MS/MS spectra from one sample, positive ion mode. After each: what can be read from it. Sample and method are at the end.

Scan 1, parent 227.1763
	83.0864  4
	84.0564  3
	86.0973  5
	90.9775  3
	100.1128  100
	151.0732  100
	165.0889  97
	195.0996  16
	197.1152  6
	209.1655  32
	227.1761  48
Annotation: Ion formula probably C12H23N2O2+. The call may need more than this one scan. Some main peaks are unassigned, so the spectrum may be mixed. RT = 2.1 min

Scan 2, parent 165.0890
	82.0409  3 [C3H4N3+ (C3H5N3 lost)]
	84.0566  2 [C3H6N3+ (C3H3N3 lost)]
	94.0408  2 [C4H4N3+ (C2H5N3 lost)]
	97.0515  1
	98.0722  10 [C4H8N3+ (C2HN3 lost)]
	109.0517  2 [C4H5N4+ (C2H4N2 lost)]
	111.0673  3 [C4H7N4+ (C2H2N2 lost)]
	122.0464  1
	123.0673  4 [C5H7N4+ (CH2N2 lost)]
	124.0627  2
	136.0623  6 [C5H6N5+ (CH3N lost)]
	137.0707  1
	137.1078  1
	138.0780  6 [C5H8N5+ (HCN lost)]
	147.0921  3
	165.0891  100 [C6H9N6+ (precursor)]
Annotation: Likely formula C6H8N6 ([M+H]+, ion C6H9N6+). (p = 0.85). RT = 2.1 min

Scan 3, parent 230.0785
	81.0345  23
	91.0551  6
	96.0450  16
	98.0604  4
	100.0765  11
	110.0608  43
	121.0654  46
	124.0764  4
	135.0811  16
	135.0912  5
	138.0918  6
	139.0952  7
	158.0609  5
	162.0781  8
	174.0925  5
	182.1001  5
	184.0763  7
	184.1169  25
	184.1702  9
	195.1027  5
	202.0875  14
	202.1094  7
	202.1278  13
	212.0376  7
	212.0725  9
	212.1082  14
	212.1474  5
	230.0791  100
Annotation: Fragments with one fitting formula: 162.0781 C7H8N5+, 138.0918 C8H12NO+, 135.0811 C9H11O+, 124.0764 C7H10NO+, 121.0654 C8H9O+, 110.0608 C6H8NO+, 100.0765 C5H10NO+, 98.0604 C5H8NO+, 96.0450 C5H6NO+, 91.0551 C7H7+, 81.0345 C5H5O+. No confident formula. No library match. RT = 2.2 min

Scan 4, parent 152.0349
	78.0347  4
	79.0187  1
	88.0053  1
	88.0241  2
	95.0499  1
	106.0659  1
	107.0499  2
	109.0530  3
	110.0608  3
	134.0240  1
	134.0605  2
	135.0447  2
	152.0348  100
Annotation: Likely formula C7H5NO3 ([M+H]+, ion C7H6NO3+). RT = 2.1 min

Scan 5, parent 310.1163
	97.0293  3
	98.9762  3
	116.0713  4
	129.0555  3
	160.0975  20
	164.0938  41 [C7H10N5+ (C5H6O5 lost)]
	176.1290  3
	178.0730  100 [C7H8N5O+ (C5H8O4 lost)]
	204.1238  19
	248.1497  4
	282.0659  7
	282.1924  3
Annotation: Likely formula C12H15N5O5 ([M+H]+, ion C12H16N5O5+). (p = 0.79). RT = 2.0 min.
Ranked candidates for C12H15N5O5 [M+H]+: sangivamycin, NC(=O)c1cn(C2OC(CO)C(O)C2O)c2ncnc(N)c12 16% | CC(=O)Nc1ncnc2c1ncn2C1OC(CO)C(O)C1O 5% | something else 79%

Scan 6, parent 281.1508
	90.9775  2
	99.0448  1
	147.0923  42 [C9H11N2+ (C5H10O4 lost)]
	249.1080  13
	263.1413  1
	281.1513  100 [C14H21N2O4+ (precursor)]
Annotation: Ion formula probably C14H21N2O4+. The call may need more than this one scan. (p = 0.50). RT = 2.1 min

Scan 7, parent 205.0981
	82.0296  2
	91.0551  5 [C7H7+ (C4H6N2O2 lost)]
	103.0549  3
	114.0431  5
	120.0814  100 [C8H10N+ (C3H3NO2 lost)]
	131.0497  9 [C9H7O+ (C2H6N2O lost)]
	132.0813  20 [C9H10N+ (C2H3NO2 lost)]
	148.0762  6 [C9H10NO+ (C2H3NO lost)]
	160.0762  7 [C10H10NO+ (CH3NO lost)]
	177.1028  21 [C10H13N2O+ (CO lost)]
	205.0979  26 [C11H13N2O2+ (precursor)]
Annotation: Tentatively O=C1CNC(=O)C(Cc2ccccc2)N1 or a related isomer (C11H12N2O2, [M+H]+). Class: Carboxylic acids and derivatives. (p = 0.58). RT = 2.2 min.
Ranked candidates for C11H12N2O2 [M+H]+: O=C1CNC(=O)C(Cc2ccccc2)N1 58% | something else 42%

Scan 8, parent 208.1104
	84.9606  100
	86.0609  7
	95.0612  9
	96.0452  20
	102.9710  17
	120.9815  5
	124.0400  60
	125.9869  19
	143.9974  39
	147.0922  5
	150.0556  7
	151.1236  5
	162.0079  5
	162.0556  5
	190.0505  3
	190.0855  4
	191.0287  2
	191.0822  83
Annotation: Fragments with one fitting formula: 147.0922 C9H11N2+, 124.0400 C6H6NO2+, 96.0452 C5H6NO+, 95.0612 C5H7N2+, 86.0609 C4H8NO+. No confident formula. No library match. RT = 2.1 min

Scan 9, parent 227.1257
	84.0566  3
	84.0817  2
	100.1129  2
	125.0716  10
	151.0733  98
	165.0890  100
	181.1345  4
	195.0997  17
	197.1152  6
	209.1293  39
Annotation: Losses from the precursor: CH4O to 195.0997. No confident formula. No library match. RT = 2.2 min

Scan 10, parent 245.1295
	82.0661  100 [C5H8N+ (C9H9NO2 lost)]
	84.0817  3
	86.0974  2
	98.0609  3
	120.0815  12 [C8H10N+ (C6H7NO2 lost)]
	125.0717  4 [C6H9N2O+ (C8H8O lost)]
	136.0763  17 [C8H10NO+ (C6H7NO lost)]
	151.0733  23
	154.0745  2
	165.0891  19
	174.0921  3
	177.0504  2
	181.0979  52 [C9H13N2O2+ (C5H4 lost)]
	183.1002  3
	195.1000  7
	217.1351  4
	227.1232  3
	245.1293  69 [C14H17N2O2+ (precursor)]
Annotation: Ion formula probably C14H17N2O2+. (p = 0.68). RT = 2.2 min

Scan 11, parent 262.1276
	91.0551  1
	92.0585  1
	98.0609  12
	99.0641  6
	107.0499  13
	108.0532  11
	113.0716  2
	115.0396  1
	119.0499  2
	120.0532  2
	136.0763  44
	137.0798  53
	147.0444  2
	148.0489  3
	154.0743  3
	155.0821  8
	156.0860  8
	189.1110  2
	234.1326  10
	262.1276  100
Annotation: Composition C14H17N2O3+; not identified further. Class: Carboxylic acids and derivatives. The selected precursor is its M+1 isotope peak. (p = 0.98). RT = 2.2 min

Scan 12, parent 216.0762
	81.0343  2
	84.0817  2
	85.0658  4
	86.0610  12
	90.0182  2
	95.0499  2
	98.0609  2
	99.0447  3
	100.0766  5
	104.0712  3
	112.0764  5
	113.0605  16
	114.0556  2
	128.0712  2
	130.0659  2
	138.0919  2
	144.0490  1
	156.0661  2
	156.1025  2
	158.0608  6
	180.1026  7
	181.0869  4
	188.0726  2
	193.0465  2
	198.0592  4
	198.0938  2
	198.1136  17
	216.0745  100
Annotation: Fragments with one fitting formula: 156.0661 C7H10NO3+, 138.0919 C8H12NO+, 130.0659 C9H8N+, 114.0556 C5H8NO2+, 113.0605 C6H9O2+, 112.0764 C6H10NO+, 104.0712 C4H10NO2+, 100.0766 C5H10NO+, 99.0447 C5H7O2+, 98.0609 C5H8NO+, 95.0499 C6H7O+, 86.0610 C4H8NO+, 85.0658 C5H9O+, 84.0817 C5H10N+, 81.0343 C5H5O+. No confident formula. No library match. RT = 2.1 min

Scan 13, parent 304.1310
	97.0406  4 [C4H5N2O+]
	115.0509  15 [C4H7N2O2+ (C11H11NO2 lost)]
	118.0659  4 [C8H8N+ (C7H10N2O4 lost)]
	125.0239  10 [C6H5O3+ (C9H13N3O lost)]
	125.0350  6 [C5H5N2O2+ (C10H13NO2 lost)]
	125.0715  12 [C6H9N2O+ (C9H9NO3 lost)]
	127.0510  5 [C5H7N2O2+ (C10H11NO2 lost)]
	130.0658  50 [C9H8N+ (C6H10N2O4 lost)]
	134.0607  18 [C8H8NO+ (C7H10N2O3 lost)]
	141.0665  14 [C6H9N2O2+ (C9H9NO2 lost)]
	146.0609  21 [C9H8NO+ (C6H10N2O3 lost)]
	153.0665  28 [C7H9N2O2+ (C8H9NO2 lost)]
	157.0766  16 [C10H9N2+ (C5H9NO4 lost)]
	158.0605  9 [C10H8NO+ (C5H10N2O3 lost)]
	159.0776  7 [C6H11N2O3+ (C9H7NO lost)]
	164.0938  4
	171.0775  5 [C7H11N2O3+ (C8H7NO lost)]
	173.0717  4 [C10H9N2O+ (C5H9NO3 lost)]
	175.0873  11 [C10H11N2O+ (C5H7NO3 lost)]
	220.1205  5
	239.9959  6
	242.0933  100 [C13H12N3O2+ (C2H6O2 lost)]
	258.0052  4
	258.1258  6 [C14H16N3O2+ (CH2O2 lost)]
	260.1038  32 [C13H14N3O3+ (C2H4O lost)]
	268.1090  35 [C15H14N3O2+ (2 H2O lost)]
	286.1199  43 [C15H16N3O3+ (H2O lost)]
	304.1298  27 [C15H18N3O4+ (precursor)]
Annotation: Tentatively CC(O)C1NC(=O)C2CC3(O)c4ccccc4NC3N2C1=O or a related isomer (C15H17N3O4, [M+H]+). (p = 0.51). RT = 2.1 min.
Ranked candidates for C15H17N3O4 [M+H]+: CC(O)C1NC(=O)C2CC3(O)c4ccccc4NC3N2C1=O 36% | something else 64%

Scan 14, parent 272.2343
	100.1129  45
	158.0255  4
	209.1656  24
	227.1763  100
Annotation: Losses from the precursor: C2H7N to 227.1763. Formula candidates: C14H30N3O2+ 0.77. The first would be C14H29N3O2 as [M+H]+. Under C14H30N3O2+: fragments: 227.1763 C12H23N2O2+, 209.1656 C12H21N2O+, 100.1129 C6H14N+. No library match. RT = 2.1 min

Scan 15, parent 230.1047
	81.0344  74 [C5H5O+ (C6H7N5 lost)]
	135.0923  2
	150.0781  4 [C6H8N5+ (C5H4O lost)]
	153.1029  2
	162.0781  19 [C7H8N5+ (C4H4O lost)]
	187.0859  7
	202.1096  15 [C10H12N5+ (CO lost)]
	230.1047  100 [C11H12N5O+ (precursor)]
Annotation: Tentatively Cn1cnc2c(NCc3ccco3)ncnc21 or a related isomer (C11H11N5O, [M+H]+). (p = 0.54). RT = 2.1 min.
Ranked candidates for C11H11N5O [M+H]+: Cn1cnc2c(NCc3ccco3)ncnc21 17% | something else 83%

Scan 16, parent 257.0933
	151.0734  9
	163.0735  10
	165.0890  10
	193.0771  8 [C13H9N2+ (CH2O2 + H2O lost)]
	193.0980  8
	195.0997  5
	199.0543  2
	211.0891  3
	221.0717  81 [C14H9N2O+ (2 H2O lost)]
	239.0822  5 [C14H11N2O2+ (H2O lost)]
	257.0928  100 [C14H13N2O3+ (precursor)]
Annotation: Likely formula C14H12N2O3 ([M+H]+, ion C14H13N2O3+). (p = 0.74). RT = 2.1 min

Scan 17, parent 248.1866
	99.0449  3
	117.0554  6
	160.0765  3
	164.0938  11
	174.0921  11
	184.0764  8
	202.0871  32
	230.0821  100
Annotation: Fragments with one fitting formula: 164.0938 C7H10N5+, 117.0554 C5H9O3+. No confident formula. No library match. RT = 2.2 min

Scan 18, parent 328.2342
	89.0606  76 [C4H9O2+]
	133.0866  63 [C6H13O3+ (C8H21NO4 lost)]
	177.1129  23 [C8H17O4+ (C6H17NO3 lost)]
	195.1236  4
	239.1501  4
	283.1762  100 [C12H27O7+ (C2H7N lost)]
	328.2345  8 [C14H34NO7+ (precursor)]
Annotation: [M+NH4]+ of C14H30O7; best candidate, uncertain: CCOCCOCCOCCOCCOCCOCCO. (p = 0.63). RT = 2.2 min.
Ranked candidates for C14H30O7 [M+NH4]+: CCOCCOCCOCCOCCOCCOCCO 63% | something else 37%

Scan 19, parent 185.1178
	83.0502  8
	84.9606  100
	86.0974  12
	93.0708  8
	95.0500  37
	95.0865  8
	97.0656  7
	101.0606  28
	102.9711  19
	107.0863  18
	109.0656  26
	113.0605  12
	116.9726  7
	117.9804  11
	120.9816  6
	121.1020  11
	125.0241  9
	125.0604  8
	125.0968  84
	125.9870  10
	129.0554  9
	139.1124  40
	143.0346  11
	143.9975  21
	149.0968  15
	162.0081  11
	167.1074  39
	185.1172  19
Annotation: Losses from the precursor: H2O to 167.1074, 2 H2O to 149.0968, CH2O2 to 139.1124, C2H4O2 to 125.0968. Fragments with one fitting formula: 139.1124 C9H15O+, 129.0554 C6H9O3+, 125.0968 C8H13O+, 125.0604 C7H9O2+, 121.1020 C9H13+, 113.0605 C6H9O2+, 109.0656 C7H9O+, 107.0863 C8H11+, 101.0606 C5H9O2+, 97.0656 C6H9O+, 95.0865 C7H11+, 95.0500 C6H7O+, 93.0708 C7H9+, 83.0502 C5H7O+. No confident formula. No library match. RT = 2.2 min

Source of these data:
Species: Epicoccum nigrum
MS platform: Q Exactive
Study design: Crude extracts of fungal and bacterial strains isolated from citrus trees under high citrus greening (HLB) pressure were profiled by LC-MS. All strains inhibited Liberibacter crescens in vitro. The design has no replicated comparison groups.
Preparation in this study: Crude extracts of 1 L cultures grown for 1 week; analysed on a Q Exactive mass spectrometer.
Time: 1 week
Material: crude extract of culture
Setting: dark
Strain: cf0051
Data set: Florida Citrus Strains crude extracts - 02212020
